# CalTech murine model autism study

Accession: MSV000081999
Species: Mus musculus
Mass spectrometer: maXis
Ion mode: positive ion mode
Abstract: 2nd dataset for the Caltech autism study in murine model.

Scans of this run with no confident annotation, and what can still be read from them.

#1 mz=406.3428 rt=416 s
(109.075,9)
(122.072,13)
(125.080,8)
(137.061,12)
(137.110,9)
(145.024,8)
(151.075,9)
(161.121,9)
(177.137,8)
(197.972,9)
(233.162,8)
(268.305,22)
(271.120,12)
(307.282,9)
(331.317,13)
(333.269,9)
(333.325,250) = C22H41N2+
(333.720,10)
(334.328,48)
(335.328,9)
(346.329,10)
(360.338,101) = C23H42N3+
(361.341,39)
(362.351,33)
(363.362,8)
(389.234,8)
(390.323,8)
(406.342,1000) = C24H44N3O2+ (precursor)
Assignment: Ion formula probably C24H44N3O2+. This scan alone may not settle the call.

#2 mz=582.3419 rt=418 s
(111.993,39)
(128.050,52) = C9H6N+
(142.937,34)
(146.060,485) = C9H8NO+
(146.094,33)
(147.062,86)
(159.116,48) = C12H15+
(174.054,373) = C10H8NO2+
(175.052,54)
(192.065,1000) = C10H10NO3+
(193.067,98)
(199.150,58)
(209.129,47)
(213.123,34)
(227.141,93)
(228.174,39)
(299.275,34)
(355.154,48) = C21H23O5+
(355.264,480) = C24H35O2+
(356.264,143)
(373.254,39)
(495.200,43)
(515.296,63)
(547.119,38)
(579.306,42)
(579.359,36)
(580.381,43)
(582.346,81) = C34H48NO7+ (precursor)
Assignment: Ion C34H48NO7+, likely [M+H]+ of C34H47NO7; structure open. Likely class: Steroids and steroid derivatives. This scan alone may not settle the call.
Ranked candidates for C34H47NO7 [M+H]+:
- CC(CCC(=O)O)C1CCC2C3C(O)CC4CC(OC(=O)CC5C(=O)Nc6ccccc65)CCC4(C)C3CC(O)C12C (in silico) (0.15)
- not listed (0.85)

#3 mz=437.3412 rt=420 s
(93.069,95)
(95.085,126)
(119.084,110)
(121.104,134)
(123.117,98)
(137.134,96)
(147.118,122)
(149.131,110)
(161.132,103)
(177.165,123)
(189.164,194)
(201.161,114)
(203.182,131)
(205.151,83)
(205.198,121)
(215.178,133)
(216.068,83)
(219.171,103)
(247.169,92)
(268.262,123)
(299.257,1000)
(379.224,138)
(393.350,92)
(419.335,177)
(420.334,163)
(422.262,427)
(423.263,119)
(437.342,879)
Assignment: Ion formula probably C30H45O2+. Some main peaks are unassigned, so the spectrum may be mixed.

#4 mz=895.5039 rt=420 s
(109.028,346) = C6H5O2+
(127.040,194) = C6H7O3+
(152.146,39)
(169.049,366) = C8H9O4+
(170.054,58)
(187.060,83) = C8H11O5+
(203.181,44)
(211.062,76)
(215.179,42) = C16H23+
(223.058,44)
(229.072,406)
(230.079,68)
(245.187,39)
(285.181,43)
(289.091,1000) = C12H17O8+
(290.103,166)
(385.127,48) = C21H21O7+
(403.118,57) = C24H19O6+
(409.347,47) = C29H45O+
(421.141,82) = C28H21O4+
(421.344,46) = C30H45O+
(423.357,40)
(437.334,39)
(439.350,82)
(457.366,131) = C30H49O3+
(484.268,59)
(705.424,56) = C32H65O16+
(895.493,46) = C47H75O16+ (precursor)
Assignment: Ion C47H75O16+, likely [M+H]+ of C47H74O16; structure open.

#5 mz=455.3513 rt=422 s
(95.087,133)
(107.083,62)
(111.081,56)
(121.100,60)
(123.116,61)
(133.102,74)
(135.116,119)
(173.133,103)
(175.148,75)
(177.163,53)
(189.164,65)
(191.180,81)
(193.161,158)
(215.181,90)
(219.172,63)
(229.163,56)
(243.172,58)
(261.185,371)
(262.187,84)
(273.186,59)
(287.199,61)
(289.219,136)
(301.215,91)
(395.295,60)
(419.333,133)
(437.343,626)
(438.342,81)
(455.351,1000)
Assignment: Ion C30H47O3+, likely [M+H]+ of C30H46O3; structure open.

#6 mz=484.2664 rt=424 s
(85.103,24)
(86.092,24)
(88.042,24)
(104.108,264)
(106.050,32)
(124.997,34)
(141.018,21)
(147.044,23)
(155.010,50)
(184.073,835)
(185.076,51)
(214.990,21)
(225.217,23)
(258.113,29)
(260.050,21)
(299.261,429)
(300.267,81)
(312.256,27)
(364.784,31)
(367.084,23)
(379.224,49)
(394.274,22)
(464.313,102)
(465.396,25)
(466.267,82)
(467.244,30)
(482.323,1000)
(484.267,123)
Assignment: Ion formula probably C21H43NO9P+. This scan alone may not settle the call.

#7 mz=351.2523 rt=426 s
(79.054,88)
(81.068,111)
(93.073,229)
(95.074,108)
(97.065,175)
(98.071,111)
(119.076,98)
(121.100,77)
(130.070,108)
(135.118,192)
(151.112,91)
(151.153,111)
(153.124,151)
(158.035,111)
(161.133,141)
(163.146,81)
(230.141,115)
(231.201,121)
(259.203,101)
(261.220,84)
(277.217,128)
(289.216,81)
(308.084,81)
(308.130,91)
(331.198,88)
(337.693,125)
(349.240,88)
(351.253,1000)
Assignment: Ion formula probably C21H35O4+.

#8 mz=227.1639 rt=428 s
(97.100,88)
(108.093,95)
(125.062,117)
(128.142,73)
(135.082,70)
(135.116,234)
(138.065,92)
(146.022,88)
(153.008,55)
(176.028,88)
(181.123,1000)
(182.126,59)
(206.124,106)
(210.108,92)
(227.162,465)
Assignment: Ion formula probably C13H23O3+. This scan alone may not settle the call.

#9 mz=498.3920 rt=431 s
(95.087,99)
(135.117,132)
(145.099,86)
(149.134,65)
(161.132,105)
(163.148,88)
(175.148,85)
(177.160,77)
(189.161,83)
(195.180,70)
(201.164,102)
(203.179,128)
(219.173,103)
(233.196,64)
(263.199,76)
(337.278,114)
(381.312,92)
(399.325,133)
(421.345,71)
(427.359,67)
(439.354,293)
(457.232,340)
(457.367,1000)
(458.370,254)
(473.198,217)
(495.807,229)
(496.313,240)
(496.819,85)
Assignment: Low-mass fragments fit 163.148 C12H19+, 161.132 C12H17+, 135.117 C10H15+. Formula: undetermined. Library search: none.

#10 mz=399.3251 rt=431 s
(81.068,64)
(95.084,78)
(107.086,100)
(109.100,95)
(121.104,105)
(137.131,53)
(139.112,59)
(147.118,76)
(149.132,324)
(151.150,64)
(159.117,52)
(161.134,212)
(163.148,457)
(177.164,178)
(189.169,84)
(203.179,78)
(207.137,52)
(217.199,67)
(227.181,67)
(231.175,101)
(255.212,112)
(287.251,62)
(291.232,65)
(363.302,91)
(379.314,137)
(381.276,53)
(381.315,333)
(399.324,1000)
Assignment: Composition C27H43O2+; not identified further.

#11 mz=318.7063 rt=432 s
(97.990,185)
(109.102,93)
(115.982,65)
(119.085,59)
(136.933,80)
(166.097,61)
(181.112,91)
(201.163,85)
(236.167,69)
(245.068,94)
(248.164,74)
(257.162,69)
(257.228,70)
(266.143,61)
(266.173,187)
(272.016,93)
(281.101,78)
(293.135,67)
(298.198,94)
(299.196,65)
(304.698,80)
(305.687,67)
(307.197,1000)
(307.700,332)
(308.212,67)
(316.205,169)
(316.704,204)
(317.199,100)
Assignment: Formula: undetermined. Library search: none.

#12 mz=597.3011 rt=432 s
(81.069,24)
(109.096,39)
(135.117,77) = C10H15+
(155.012,114)
(175.145,23)
(261.030,42) = C13H10O4P+
(263.235,45)
(264.253,33)
(317.018,28)
(317.073,31)
(335.074,87) = C9H20O11P+
(336.664,32)
(337.274,1000) = C21H37O3+
(338.278,169)
(339.284,43)
(443.299,31)
(472.232,24)
(493.301,24)
(513.312,36)
(544.313,26)
(561.279,59)
(577.346,224)
(579.294,178) = C27H48O11P+
(580.289,53)
(594.277,29)
(594.358,27)
(594.423,25)
(595.353,78)
Assignment: A weak lead: LPI 18:2, C27H49O12P, [M+H]+. This scan alone may not settle the call.

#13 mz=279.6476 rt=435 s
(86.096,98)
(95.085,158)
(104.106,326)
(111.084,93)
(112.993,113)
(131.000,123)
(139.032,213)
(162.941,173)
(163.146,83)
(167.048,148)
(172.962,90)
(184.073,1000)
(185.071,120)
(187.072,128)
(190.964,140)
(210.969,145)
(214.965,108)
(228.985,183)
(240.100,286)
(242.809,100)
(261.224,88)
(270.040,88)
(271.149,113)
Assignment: Formula: undetermined. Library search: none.

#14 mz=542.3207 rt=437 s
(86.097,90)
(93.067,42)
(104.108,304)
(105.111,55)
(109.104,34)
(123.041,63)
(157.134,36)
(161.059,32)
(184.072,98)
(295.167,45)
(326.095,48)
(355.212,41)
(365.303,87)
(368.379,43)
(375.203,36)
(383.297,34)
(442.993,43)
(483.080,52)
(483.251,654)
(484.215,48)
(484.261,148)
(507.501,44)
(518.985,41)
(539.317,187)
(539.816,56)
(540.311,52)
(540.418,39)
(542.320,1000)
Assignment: Ion formula probably C26H50NNaO7P+.

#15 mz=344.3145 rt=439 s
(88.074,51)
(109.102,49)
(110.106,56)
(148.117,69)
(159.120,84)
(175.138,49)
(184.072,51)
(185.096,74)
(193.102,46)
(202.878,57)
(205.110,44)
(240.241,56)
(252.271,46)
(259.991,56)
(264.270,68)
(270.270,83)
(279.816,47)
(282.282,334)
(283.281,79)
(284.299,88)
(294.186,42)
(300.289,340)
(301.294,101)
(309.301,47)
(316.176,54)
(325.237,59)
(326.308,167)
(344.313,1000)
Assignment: Composition C20H42NO3+; not identified further. This scan alone may not settle the call.

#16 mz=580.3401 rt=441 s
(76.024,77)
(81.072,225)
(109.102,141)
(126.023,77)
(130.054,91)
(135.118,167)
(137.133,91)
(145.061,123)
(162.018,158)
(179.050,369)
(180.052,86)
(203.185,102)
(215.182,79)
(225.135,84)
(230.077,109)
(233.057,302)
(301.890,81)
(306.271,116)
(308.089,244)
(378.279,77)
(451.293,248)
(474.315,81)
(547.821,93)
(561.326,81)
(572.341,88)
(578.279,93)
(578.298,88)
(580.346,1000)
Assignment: Low-mass fragments fit 145.061 C5H9N2O3+. Formula: undetermined. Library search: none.

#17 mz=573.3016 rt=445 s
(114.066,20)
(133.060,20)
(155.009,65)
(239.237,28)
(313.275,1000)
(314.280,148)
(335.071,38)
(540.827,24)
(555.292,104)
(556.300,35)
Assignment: Composition C25H50O12P+; not identified further.

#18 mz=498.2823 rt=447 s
(88.039,148) = C3H6NO2+
(106.050,156) = C3H8NO3+
(155.011,102)
(173.022,55)
(239.238,56)
(313.274,1000) = C19H37O3+
(314.278,155)
(326.267,94) = C19H36NO3+
(327.270,24)
(393.239,223) = C19H38O6P+
(394.245,34)
(480.274,141)
(481.277,27)
(498.283,265) = C22H45NO9P+ (precursor)
Assignment: Likely the lipid LPS 16:0 (C22H44NO9P, [M+H]+).

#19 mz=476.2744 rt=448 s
(136.932,67)
(145.995,64)
(164.006,27)
(172.949,30)
(175.149,27)
(195.002,81) = C3H9NaO6P+
(213.958,28)
(228.975,48)
(252.917,41)
(270.929,39)
(308.949,37)
(313.272,210)
(314.275,32)
(353.267,29)
(364.967,29)
(415.222,143) = C19H37NaO6P+
(433.233,700) = C19H39NaO7P+
(434.238,96)
(442.739,29)
(449.199,87)
(451.742,55)
(452.240,44)
(458.272,31)
(473.268,49)
(473.767,54)
(474.279,34)
(474.382,37)
(476.275,1000) = C21H44NNaO7P+ (precursor)
Assignment: A weak lead: LPE 16:0, C21H44NO7P, [M+Na]+.
